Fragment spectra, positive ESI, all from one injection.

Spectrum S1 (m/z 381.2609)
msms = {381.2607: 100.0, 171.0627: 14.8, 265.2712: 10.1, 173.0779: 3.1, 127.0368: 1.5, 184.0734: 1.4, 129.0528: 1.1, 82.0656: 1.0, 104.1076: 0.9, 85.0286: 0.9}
Likely formula C20H38O5 ([M+Na]+, ion C20H38NaO5+). This ion alone may not settle the call. It comes off at 6.2 min.
Peaks:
  381.2607 C20H38NaO5+ (precursor)
  171.0627 C6H12NaO4+
  129.0528 C4H10NaO3+
  127.0368 C4H8NaO3+
  85.0286 C4H5O2+

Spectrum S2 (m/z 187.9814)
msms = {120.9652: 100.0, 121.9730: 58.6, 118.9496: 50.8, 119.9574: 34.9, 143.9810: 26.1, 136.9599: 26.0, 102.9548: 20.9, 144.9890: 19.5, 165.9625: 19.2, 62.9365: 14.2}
Reads as inorganic or metal-containing ion. It comes off at 8.6 min.

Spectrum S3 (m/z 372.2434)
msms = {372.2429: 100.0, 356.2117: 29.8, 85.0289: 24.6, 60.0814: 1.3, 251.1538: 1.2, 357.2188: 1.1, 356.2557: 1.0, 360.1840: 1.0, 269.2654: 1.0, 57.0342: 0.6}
Best ion formula, uncertain: C25H30N3+. This scan alone may not settle the call. It comes off at 6.0 min.
Peaks:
  372.2429 C25H30N3+ (precursor)
  356.2117 C24H26N3+ loss of CH4
  60.0814 C3H10N+

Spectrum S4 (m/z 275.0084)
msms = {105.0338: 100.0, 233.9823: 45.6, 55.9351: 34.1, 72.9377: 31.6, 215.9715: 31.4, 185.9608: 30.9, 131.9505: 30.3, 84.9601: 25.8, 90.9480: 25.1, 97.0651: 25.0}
Reads as inorganic or metal-containing ion. It comes off at 2.3 min.

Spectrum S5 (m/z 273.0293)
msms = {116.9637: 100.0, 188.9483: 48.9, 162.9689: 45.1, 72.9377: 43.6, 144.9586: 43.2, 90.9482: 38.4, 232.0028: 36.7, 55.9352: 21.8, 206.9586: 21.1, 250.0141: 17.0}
Reads as inorganic or metal-containing ion. It comes off at 2.1 min.

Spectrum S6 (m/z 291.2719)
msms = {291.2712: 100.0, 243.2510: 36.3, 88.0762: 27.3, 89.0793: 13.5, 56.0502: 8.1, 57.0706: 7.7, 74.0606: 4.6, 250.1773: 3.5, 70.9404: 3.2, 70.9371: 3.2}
Best ion formula, uncertain: C16H36NO3+. The selected precursor is its M+1 isotope peak. It comes off at 5.3 min.

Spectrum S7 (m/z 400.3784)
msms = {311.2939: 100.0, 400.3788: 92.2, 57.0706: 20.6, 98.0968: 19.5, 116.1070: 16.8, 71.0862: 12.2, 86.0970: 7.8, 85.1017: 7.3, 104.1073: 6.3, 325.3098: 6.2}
Likely formula C24H50NO3 ([M]+, ion C24H50NO3+). It comes off at 7.2 min.

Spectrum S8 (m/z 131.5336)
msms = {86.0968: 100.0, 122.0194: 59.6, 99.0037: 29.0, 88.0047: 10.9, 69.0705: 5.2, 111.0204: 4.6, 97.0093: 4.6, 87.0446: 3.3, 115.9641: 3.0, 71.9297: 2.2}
Unassigned. It comes off at 6.6 min.

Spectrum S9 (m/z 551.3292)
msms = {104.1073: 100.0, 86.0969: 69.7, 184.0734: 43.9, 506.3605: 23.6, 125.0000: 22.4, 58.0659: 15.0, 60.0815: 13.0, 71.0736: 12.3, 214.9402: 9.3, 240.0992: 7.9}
By mass alone: 104.1073 C5H14NO+, 86.0969 C5H12N+, 60.0815 C3H10N+, 58.0659 C3H8N+. Possible markers: 104.1073 (choline). It comes off at 7.2 min.

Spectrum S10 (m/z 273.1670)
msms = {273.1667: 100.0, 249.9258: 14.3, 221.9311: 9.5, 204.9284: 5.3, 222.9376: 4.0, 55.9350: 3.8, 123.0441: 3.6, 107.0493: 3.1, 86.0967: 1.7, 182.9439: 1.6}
Reads as inorganic or metal-containing ion. It comes off at 3.6 min.

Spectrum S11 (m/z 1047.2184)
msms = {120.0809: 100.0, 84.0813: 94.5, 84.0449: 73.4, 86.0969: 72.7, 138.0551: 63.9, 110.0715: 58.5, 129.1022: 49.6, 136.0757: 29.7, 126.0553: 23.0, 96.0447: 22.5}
By mass alone: 126.0553 C6H8NO2+, 120.0809 C8H10N+, 110.0715 C5H8N3+, 96.0447 C5H6NO+, 86.0969 C5H12N+, 84.0813 C5H10N+, 84.0449 C4H6NO+. Possible markers: 120.0809 (phenylalanine immonium), 110.0715 (histidine immonium), 86.0969 (leucine or isoleucine immonium). It comes off at 5.3 min.

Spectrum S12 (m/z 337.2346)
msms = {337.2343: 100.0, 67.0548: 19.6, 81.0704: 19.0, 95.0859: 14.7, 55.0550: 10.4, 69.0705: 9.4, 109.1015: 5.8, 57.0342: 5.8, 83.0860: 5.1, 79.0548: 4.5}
Best ion formula, uncertain: C18H34NaO4+. It comes off at 6.2 min.
Peaks:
  337.2343 C18H34NaO4+ (precursor)
  109.1015 C8H13+
  95.0859 C7H11+
  83.0860 C6H11+
  81.0704 C6H9+
  79.0548 C6H7+
  69.0705 C5H9+
  67.0548 C5H7+
  57.0342 C3H5O+
  55.0550 C4H7+

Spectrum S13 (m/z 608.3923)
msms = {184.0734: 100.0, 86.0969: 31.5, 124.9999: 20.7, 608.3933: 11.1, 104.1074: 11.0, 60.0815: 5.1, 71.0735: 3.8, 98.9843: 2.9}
A weak lead: PC 22:1;O, C30H58NO9P, [M+H]+. It comes off at 7.5 min.
Peaks:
  608.3933 C30H59NO9P+ (precursor)
  184.0734 C5H15NO4P+
  124.9999 C2H6O4P+
  104.1074 C5H14NO+
  86.0969 C5H12N+
  60.0815 C3H10N+

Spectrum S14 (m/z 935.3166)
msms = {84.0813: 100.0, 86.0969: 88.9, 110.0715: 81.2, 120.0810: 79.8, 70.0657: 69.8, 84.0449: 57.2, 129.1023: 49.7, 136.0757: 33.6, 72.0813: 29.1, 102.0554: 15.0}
By mass alone: 120.0810 C8H10N+, 110.0715 C5H8N3+, 102.0554 C4H8NO2+, 86.0969 C5H12N+, 84.0813 C5H10N+, 84.0449 C4H6NO+, 72.0813 C4H10N+, 70.0657 C4H8N+. Possible markers: 120.0810 (phenylalanine immonium), 110.0715 (histidine immonium), 86.0969 (leucine or isoleucine immonium). It comes off at 4.5 min.

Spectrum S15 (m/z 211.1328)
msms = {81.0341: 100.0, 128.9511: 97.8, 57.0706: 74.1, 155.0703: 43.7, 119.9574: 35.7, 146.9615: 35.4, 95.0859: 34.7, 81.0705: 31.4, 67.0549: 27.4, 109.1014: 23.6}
Precursor loses C4H8 to 155.0703. By mass alone: 109.1014 C8H13+, 95.0859 C7H11+, 81.0705 C6H9+, 81.0341 C5H5O+, 67.0549 C5H7+, 57.0706 C4H9+. It comes off at 5.1 min.

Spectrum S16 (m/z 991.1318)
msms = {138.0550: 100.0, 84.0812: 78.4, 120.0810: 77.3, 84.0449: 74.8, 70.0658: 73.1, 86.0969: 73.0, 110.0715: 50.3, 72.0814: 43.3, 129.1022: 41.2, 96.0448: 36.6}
By mass alone: 120.0810 C8H10N+, 110.0715 C5H8N3+, 96.0448 C5H6NO+, 86.0969 C5H12N+, 84.0812 C5H10N+, 84.0449 C4H6NO+, 72.0814 C4H10N+, 70.0658 C4H8N+. Possible markers: 120.0810 (phenylalanine immonium), 110.0715 (histidine immonium), 86.0969 (leucine or isoleucine immonium). It comes off at 5.2 min.

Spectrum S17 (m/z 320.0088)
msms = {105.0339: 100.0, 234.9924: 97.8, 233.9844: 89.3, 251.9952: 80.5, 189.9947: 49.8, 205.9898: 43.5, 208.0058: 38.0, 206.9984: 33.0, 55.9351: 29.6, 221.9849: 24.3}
Probably not a sample metabolite as such: iron adduct ion, FeC12H12N2O5+. It comes off at 2.3 min.

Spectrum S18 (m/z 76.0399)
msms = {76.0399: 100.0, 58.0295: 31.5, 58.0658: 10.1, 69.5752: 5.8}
Best ion formula, uncertain: C2H6NO2+. It comes off at 2.9 min.
Peaks:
  76.0399 C2H6NO2+ (precursor)
  58.0295 C2H4NO+ loss of H2O
Candidates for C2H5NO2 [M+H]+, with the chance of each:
  0.18 Glycine, NCC(=O)O
  0.10 2-hydroxyacetamide, NC(=O)CO
  0.05 2-aminooxiran-2-ol, NC1(O)CO1
  0.04 3-aminooxiran-2-ol, NC1OC1O
  0.04 Acetohydroxamic acid, CC(=O)NO
  0.59 something else

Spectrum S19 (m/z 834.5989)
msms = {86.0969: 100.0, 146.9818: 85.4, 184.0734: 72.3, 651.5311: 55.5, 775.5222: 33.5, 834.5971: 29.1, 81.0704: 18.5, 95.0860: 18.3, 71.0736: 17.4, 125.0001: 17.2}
Likely formula C46H86NO8P ([M+Na]+, ion C46H86NNaO8P+). Likely class: Glycerophospholipids. It comes off at 12.1 min.
Peaks:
  834.5971 C46H86NNaO8P+ (precursor)
  146.9818 C2H5NaO4P+
  95.0860 C7H11+
  86.0969 C5H12N+
  81.0704 C6H9+

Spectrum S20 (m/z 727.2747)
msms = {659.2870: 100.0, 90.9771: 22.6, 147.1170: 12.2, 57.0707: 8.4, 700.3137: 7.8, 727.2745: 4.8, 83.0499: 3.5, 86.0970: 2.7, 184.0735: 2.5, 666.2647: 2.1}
By mass alone: 147.1170 C11H15+, 57.0707 C4H9+. It comes off at 8.5 min.

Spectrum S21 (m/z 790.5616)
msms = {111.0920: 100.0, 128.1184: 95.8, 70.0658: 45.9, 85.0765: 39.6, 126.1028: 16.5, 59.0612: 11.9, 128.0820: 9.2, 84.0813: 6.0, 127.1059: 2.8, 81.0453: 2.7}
By mass alone: 128.1184 C6H14N3+, 128.0820 C5H10N3O+, 126.1028 C6H12N3+, 111.0920 C6H11N2+, 85.0765 C4H9N2+, 84.0813 C5H10N+, 70.0658 C4H8N+, 59.0612 C2H7N2+. Possible markers: 70.0658 (proline immonium). It comes off at 11.2 min.

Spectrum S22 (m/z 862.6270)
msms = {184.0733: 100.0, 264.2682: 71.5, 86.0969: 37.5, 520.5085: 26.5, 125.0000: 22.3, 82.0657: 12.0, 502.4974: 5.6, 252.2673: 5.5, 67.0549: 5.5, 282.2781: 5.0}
By mass alone: 86.0969 C5H12N+, 82.0657 C5H8N+, 67.0549 C5H7+. It comes off at 9.3 min.

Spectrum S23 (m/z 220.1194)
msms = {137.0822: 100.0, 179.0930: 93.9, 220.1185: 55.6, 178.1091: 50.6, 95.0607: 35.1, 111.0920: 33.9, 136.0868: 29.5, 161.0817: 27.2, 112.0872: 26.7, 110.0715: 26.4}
Best ion formula, uncertain: C10H14N5O+. It comes off at 10.3 min.
Peaks:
  220.1185 C10H14N5O+ (precursor)
  179.0930 C8H11N4O+ loss of C2H3N
  178.1091 C8H12N5+ loss of C2H2O
  161.0817 C8H9N4+ loss of C2H5NO
  137.0822 C6H9N4+ loss of C4H5NO
  136.0868 C7H10N3+ loss of C3H4N2O
  112.0872 C5H10N3+
  111.0920 C6H11N2+
  110.0715 C5H8N3+
  95.0607 C5H7N2+

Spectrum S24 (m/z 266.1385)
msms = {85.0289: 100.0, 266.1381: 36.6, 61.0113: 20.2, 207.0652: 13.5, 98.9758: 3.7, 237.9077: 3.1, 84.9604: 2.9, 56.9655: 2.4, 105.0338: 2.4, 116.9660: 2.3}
Precursor loses C3H9N to 207.0652. Candidate ion formulas, none certain: C14H20NO4+ (score 0.57, explains 44%). If C14H20NO4+: main product ions: 207.0652 C11H11O4+, 85.0289 C4H5O2+. It comes off at 2.6 min.

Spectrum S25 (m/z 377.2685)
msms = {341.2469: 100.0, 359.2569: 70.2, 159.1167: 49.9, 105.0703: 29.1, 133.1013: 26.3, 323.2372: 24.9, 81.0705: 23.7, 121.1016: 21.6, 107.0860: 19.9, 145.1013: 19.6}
Likely formula C23H36O4 ([M+H]+, ion C23H37O4+). Likely class: Steroids and steroid derivatives. It comes off at 4.8 min.
Peaks:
  341.2469 C23H33O2+ loss of 2 H2O
  323.2372 C23H31O+ loss of 3 H2O
  159.1167 C12H15+
  145.1013 C11H13+
  133.1013 C10H13+
  121.1016 C9H13+
  107.0860 C8H11+
  105.0703 C8H9+
  81.0705 C6H9+
Candidates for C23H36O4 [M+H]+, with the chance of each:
  0.12 CC(CC(=O)O)C1CCC2C3CC(O)C4CC(=O)CCC4(C)C3CCC12C
  0.04 Nor-3k, 7a-COOH, CC(CC(=O)O)C1CCC2C3C(O)CC4CC(=O)CCC4(C)C3CCC12C
  0.04 CC(CC(=O)O)C1CCC2C3C=CC4CC(O)CCC4(C)C3CC(O)C12C
  0.80 something else

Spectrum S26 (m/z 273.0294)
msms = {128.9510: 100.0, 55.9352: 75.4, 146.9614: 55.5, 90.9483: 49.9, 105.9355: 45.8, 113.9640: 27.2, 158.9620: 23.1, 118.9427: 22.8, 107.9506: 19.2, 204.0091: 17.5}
Reads as inorganic or metal-containing ion. It comes off at 2.4 min.

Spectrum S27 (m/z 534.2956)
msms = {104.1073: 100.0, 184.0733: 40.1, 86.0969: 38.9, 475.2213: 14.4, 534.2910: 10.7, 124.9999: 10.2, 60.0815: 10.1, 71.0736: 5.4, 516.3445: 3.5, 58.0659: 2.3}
A weak lead: LPC 16:0, C24H50NO7P, [M+K]+. It comes off at 6.6 min.
Peaks:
  534.2910 C24H50KNO7P+ (precursor)
  475.2213 C21H41KO7P+ loss of C3H9N
  104.1073 C5H14NO+
  86.0969 C5H12N+
  60.0815 C3H10N+

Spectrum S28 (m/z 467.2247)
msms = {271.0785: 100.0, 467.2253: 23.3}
Candidate ion formulas, none certain: C22H36NaO9+ (score 0.32, explains 64%). It comes off at 5.1 min.

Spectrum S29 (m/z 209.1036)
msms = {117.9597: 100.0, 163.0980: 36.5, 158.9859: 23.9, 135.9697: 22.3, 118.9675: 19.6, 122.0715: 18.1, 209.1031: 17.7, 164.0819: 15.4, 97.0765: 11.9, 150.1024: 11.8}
The ion is C9H13N4O2+. This scan alone may not settle the call. It comes off at 9.7 min.

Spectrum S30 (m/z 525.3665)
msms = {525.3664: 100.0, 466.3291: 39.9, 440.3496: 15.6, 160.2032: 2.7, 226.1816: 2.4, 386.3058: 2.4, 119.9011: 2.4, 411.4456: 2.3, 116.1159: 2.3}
Candidate ion formulas, none certain: C30H50N2NaO4+ (score 0.09, explains 68%). It comes off at 10.4 min.

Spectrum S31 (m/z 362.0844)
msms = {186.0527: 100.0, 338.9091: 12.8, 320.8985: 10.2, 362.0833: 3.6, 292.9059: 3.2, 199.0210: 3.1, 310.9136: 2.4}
Likely formula C15H17NO8 ([M+Na]+, ion C15H17NNaO8+). Likely class: Organooxygen compounds. It comes off at 2.9 min.
Peaks:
  362.0833 C15H17NNaO8+ (precursor)
  186.0527 C9H9NNaO2+
Candidates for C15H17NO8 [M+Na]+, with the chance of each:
  0.07 6-Hydroxy-5-methoxyindole glucuronide, COc1cc2cc[nH]c2cc1OC1OC(C(=O)O)C(O)C(O)C1O
  0.03 5-Hydroxy-6-methoxyindole glucuronide, COc1cc2[nH]ccc2cc1OC1OC(C(=O)O)C(O)C(O)C1O
  0.90 something else

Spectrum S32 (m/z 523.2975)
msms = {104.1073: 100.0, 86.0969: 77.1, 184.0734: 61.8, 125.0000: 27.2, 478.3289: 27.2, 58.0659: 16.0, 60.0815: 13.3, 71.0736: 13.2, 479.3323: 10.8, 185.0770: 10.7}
By mass alone: 104.1073 C5H14NO+, 86.0969 C5H12N+, 60.0815 C3H10N+, 58.0659 C3H8N+. Possible markers: 104.1073 (choline). It comes off at 6.6 min.

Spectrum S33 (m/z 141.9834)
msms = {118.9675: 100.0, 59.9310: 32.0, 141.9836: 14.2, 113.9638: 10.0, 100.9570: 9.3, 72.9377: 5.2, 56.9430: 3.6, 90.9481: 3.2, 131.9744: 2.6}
Reads as inorganic or metal-containing ion. It comes off at 4.4 min.

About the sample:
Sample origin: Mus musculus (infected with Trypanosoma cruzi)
Instrument: Q Exactive
Run details: treatment: vehicle; method: polar C18, positive mode, Q Exactive; extract: methanol (100%); health: acute Chagas disease; material: blood plasma; latitude and longitude as deposited: 35.19 N, 97.44 W
Study: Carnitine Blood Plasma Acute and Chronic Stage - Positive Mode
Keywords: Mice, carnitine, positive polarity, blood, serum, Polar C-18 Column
